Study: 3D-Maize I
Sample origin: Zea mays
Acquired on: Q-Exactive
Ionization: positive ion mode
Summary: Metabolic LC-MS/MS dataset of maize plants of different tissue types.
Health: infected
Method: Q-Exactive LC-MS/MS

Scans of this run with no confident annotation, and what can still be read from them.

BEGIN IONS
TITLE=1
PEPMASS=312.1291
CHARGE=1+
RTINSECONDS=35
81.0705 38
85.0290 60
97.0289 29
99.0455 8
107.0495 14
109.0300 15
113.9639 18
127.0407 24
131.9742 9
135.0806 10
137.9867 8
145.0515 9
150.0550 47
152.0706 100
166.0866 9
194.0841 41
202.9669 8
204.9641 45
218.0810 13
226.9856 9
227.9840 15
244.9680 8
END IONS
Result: By mass alone: 107.0495 C7H7O+, 97.0289 C5H5O2+, 85.0290 C4H5O2+, 81.0705 C6H9+. No confident formula. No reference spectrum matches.

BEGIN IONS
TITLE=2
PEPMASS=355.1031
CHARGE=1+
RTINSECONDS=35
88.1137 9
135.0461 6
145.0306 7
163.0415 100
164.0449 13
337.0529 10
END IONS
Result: Ion formula probably C16H19O9+. This ion alone may not settle the call. Some main peaks are unassigned, so the spectrum may be mixed.

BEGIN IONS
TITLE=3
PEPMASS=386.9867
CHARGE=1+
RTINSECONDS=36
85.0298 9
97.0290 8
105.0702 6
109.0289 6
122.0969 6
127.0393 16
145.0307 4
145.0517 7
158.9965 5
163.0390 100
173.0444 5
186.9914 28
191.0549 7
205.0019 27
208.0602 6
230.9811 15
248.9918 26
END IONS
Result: By mass alone: 127.0393 C6H7O3+, 122.0969 C8H12N+, 109.0289 C6H5O2+, 105.0702 C8H9+, 97.0290 C5H5O2+. No confident formula. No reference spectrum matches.

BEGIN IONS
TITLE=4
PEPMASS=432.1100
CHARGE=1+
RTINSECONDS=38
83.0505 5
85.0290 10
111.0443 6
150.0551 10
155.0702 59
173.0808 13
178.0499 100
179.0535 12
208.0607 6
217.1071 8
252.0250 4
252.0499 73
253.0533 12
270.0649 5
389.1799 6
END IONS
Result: By mass alone: 111.0443 C6H7O2+, 85.0290 C4H5O2+. No confident formula. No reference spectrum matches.

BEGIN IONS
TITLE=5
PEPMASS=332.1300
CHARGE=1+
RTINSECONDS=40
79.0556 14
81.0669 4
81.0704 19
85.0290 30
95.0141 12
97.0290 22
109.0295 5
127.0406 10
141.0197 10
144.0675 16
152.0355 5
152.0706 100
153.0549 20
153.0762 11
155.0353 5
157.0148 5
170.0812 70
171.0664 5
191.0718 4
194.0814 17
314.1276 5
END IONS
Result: By mass alone: 153.0549 C8H9O3+, 97.0290 C5H5O2+, 85.0290 C4H5O2+, 81.0704 C6H9+. No confident formula. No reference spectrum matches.

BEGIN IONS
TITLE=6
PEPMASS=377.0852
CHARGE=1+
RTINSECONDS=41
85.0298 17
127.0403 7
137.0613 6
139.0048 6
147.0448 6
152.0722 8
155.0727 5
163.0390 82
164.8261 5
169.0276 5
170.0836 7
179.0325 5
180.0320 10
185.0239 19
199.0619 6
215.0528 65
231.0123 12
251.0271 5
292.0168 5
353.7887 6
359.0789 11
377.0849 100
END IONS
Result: [M+Na]+ of C16H18O9; a weak lead is Chlorogenic Acid, O=C(C=Cc1ccc(O)c(O)c1)OC1CC(O)(C(=O)O)CC(O)C1O or something close to it. Estimated probability 0.60.
Candidates for C16H18O9 [M+Na]+, with the chance of each: 15% Chlorogenic Acid, O=C(C=Cc1ccc(O)c(O)c1)OC1CC(O)(C(=O)O)CC(O)C1O; 4% O=C(C=Cc1ccc(O)c(O)c1)OC1CC(O)CC(O)(C(=O)O)C1O; 4% 1-Caffeoylquinic acid, O=C(C=Cc1ccc(O)c(O)c1)OC1(C(=O)O)CC(O)C(O)C(O)C1; 77% none of these
Peaks: 377.0849 C16H18NaO9+ precursor; 231.0123 C6H8NaO8+; 215.0528 C7H12NaO6+; 179.0325 C7H8NaO4+; 163.0390 C9H7O3+; 147.0448 C9H7O2+

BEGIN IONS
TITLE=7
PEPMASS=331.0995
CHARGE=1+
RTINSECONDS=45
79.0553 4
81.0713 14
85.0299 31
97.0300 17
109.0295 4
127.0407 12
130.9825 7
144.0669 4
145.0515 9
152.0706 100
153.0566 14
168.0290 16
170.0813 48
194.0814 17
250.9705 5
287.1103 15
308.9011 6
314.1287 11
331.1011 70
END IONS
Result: Ion formula probably C12H20NaO9+. This ion alone may not settle the call. Some main peaks are unassigned, so the spectrum may be mixed.

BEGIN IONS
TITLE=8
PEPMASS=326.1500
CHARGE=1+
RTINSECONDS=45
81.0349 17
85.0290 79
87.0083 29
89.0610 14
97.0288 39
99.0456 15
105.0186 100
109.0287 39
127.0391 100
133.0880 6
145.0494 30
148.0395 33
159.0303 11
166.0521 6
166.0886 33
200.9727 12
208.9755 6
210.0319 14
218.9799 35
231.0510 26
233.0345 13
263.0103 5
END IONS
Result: By mass alone: 127.0391 C6H7O3+, 109.0287 C6H5O2+, 105.0186 C3H5O4+, 97.0288 C5H5O2+, 87.0083 C3H3O3+, 85.0290 C4H5O2+. No confident formula. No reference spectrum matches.

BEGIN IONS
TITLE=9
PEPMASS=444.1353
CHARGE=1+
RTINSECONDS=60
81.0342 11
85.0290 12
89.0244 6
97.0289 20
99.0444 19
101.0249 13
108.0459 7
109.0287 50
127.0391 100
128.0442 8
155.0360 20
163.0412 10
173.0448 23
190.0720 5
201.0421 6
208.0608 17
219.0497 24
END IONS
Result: Ion C15H26NO14+, likely [M+NH4]+ of C15H22O14; structure open. Class: Organooxygen compounds. Estimated probability 0.83.
Peaks: 219.0497 C8H11O7+; 208.0608 C10H10NO4+; 190.0720 C7H12NO5+; 173.0448 C7H9O5+; 127.0391 C6H7O3+; 109.0287 C6H5O2+; 99.0444 C5H7O2+; 97.0289 C5H5O2+; 89.0244 C3H5O3+; 85.0290 C4H5O2+; 81.0342 C5H5O+

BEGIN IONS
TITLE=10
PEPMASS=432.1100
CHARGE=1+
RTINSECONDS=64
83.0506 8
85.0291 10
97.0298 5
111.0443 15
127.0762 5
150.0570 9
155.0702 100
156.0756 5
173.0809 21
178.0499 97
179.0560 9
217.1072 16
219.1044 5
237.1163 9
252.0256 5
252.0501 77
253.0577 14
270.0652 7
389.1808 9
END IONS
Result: By mass alone: 111.0443 C6H7O2+, 85.0291 C4H5O2+. No confident formula. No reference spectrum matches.

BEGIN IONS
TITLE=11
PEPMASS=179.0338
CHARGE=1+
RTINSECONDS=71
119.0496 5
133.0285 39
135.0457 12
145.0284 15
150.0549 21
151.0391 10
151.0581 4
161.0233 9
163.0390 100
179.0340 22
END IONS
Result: Ion C9H7O4+, likely [M+H]+ of C9H6O4; structure open.

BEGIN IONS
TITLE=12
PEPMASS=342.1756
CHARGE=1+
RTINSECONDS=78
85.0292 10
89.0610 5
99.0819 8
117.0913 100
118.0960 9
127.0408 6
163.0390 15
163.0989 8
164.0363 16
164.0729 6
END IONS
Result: Ion C13H28NO9+, likely [M+NH4]+ of C13H24O9; structure open. This scan alone may not settle the call. Estimated probability 0.87.
Peaks: 163.0390 C9H7O3+; 117.0913 C6H13O2+; 85.0292 C4H5O2+

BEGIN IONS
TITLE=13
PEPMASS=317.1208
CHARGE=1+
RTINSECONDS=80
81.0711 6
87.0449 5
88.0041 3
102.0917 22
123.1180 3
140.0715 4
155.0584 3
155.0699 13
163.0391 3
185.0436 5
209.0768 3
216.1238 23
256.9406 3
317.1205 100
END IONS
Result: Ion C12H22NaO8+, likely [M+Na]+ of C12H22O8; structure open.

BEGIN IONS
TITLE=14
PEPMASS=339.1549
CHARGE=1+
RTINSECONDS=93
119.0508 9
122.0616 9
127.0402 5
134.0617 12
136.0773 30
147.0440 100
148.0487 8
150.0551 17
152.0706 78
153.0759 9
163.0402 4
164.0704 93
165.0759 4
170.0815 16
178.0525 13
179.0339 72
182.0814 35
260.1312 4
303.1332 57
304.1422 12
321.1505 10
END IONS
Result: Ion formula probably C16H23N2O6+. Estimated probability 0.55.
Peaks: 304.1422 C16H20N2O4+•; 303.1332 C16H19N2O4+ (2 H2O lost); 182.0814 C9H12NO3+; 179.0339 C9H7O4+; 170.0815 C8H12NO3+; 164.0704 C9H10NO2+; 163.0402 C9H7O3+; 152.0706 C8H10NO2+; 150.0551 C8H8NO2+; 147.0440 C9H7O2+; 127.0402 C6H7O3+

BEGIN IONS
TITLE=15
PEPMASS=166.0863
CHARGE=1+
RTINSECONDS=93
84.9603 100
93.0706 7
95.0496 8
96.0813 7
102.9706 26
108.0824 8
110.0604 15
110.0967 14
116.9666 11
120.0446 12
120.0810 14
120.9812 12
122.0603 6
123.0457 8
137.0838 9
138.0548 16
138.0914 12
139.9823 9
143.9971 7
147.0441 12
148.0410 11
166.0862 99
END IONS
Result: Ion C9H12NO2+, likely [M+H]+ of C9H11NO2; structure open.

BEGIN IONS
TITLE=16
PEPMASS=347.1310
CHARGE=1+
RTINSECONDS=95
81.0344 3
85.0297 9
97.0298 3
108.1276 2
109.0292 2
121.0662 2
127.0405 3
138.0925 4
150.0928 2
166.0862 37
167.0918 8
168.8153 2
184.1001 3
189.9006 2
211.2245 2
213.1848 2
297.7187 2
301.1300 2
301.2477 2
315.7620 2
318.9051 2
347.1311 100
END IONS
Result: By mass alone: 109.0292 C6H5O2+, 81.0344 C5H5O+. No confident formula. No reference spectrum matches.

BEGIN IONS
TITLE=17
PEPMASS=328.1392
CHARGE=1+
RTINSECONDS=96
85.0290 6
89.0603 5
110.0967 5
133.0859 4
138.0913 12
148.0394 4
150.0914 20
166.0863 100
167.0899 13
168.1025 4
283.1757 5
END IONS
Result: Ion formula probably C15H22NO7+. Estimated probability 0.64.
Peaks: 168.1025 C9H14NO2+; 166.0863 C9H12NO2+; 150.0914 C9H12NO+; 148.0394 C8H6NO2+; 138.0913 C8H12NO+; 133.0859 C6H13O3+; 110.0967 C7H12N+; 89.0603 C4H9O2+; 85.0290 C4H5O2+

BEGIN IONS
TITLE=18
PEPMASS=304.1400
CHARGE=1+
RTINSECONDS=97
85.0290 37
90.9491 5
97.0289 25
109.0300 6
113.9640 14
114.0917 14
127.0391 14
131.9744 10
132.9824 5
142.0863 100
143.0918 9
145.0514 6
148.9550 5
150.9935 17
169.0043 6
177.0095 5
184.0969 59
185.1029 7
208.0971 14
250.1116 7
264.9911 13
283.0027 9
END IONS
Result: Ion C13H22NO7+, likely [M+H]+ of C13H21NO7; structure open. This scan alone may not settle the call. Estimated probability 0.73.
Peaks: 208.0971 C11H14NO3+ (C2H8O4 lost); 184.0969 C9H14NO3+; 142.0863 C7H12NO2+; 127.0391 C6H7O3+; 114.0917 C6H12NO+; 97.0289 C5H5O2+; 85.0290 C4H5O2+

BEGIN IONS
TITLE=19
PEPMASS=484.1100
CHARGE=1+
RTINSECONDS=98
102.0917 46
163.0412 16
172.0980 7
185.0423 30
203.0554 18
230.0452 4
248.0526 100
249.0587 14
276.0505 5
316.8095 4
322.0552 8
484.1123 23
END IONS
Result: By mass alone: 172.0980 C8H14NO3+, 102.0917 C5H12NO+. No confident formula. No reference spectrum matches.

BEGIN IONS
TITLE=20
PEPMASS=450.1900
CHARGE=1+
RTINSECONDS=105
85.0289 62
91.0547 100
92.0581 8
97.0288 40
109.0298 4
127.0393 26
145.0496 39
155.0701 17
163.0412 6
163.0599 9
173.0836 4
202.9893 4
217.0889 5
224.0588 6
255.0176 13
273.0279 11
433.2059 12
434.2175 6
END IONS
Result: By mass alone: 127.0393 C6H7O3+, 97.0288 C5H5O2+, 91.0547 C7H7+, 85.0289 C4H5O2+. Ranked ion formulas (unconfirmed): C18H32N3O8S+, score 0.35. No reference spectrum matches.

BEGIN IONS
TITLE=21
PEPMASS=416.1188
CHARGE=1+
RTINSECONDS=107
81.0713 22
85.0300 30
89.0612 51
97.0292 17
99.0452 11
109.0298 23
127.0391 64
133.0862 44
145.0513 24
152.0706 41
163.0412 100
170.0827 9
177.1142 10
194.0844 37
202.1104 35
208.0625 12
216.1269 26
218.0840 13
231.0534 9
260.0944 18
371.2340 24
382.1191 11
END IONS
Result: By mass alone: 145.0513 C7H5N4+, 133.0862 C6H13O3+, 97.0292 C5H5O2+. No confident formula. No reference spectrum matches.

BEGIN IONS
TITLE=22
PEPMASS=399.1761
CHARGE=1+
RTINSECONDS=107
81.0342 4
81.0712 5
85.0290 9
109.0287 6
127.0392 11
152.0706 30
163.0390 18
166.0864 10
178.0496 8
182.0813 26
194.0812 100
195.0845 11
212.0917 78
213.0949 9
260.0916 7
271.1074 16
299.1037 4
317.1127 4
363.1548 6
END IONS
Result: Ion C18H27N2O8+, likely [M+H]+ of C18H26N2O8; structure open. Estimated probability 0.71.
Peaks: 363.1548 C18H23N2O6+ (2 H2O lost); 317.1127 C16H17N2O5+ (C2H10O3 lost); 299.1037 C16H15N2O4+; 271.1074 C15H15N2O3+; 212.0917 C10H14NO4+; 194.0812 C10H12NO3+; 182.0813 C9H12NO3+; 178.0496 C9H8NO3+; 166.0864 C9H12NO2+; 163.0390 C9H7O3+; 152.0706 C8H10NO2+; 127.0392 C6H7O3+; 109.0287 C6H5O2+; 85.0290 C4H5O2+; 81.0342 C5H5O+
